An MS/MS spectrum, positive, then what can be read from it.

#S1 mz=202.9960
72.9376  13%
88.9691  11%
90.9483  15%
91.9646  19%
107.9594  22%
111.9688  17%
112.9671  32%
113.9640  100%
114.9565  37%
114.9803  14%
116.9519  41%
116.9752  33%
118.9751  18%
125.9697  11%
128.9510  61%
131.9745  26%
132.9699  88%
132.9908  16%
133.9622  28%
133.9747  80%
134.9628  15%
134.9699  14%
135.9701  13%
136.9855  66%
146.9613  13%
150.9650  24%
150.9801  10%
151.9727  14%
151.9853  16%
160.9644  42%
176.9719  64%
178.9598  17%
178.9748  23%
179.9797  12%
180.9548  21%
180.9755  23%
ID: Reads as inorganic or metal-containing ion. RT = 500 s

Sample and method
Source given for the study: Homo sapiens
MS platform: Q Exactive
Study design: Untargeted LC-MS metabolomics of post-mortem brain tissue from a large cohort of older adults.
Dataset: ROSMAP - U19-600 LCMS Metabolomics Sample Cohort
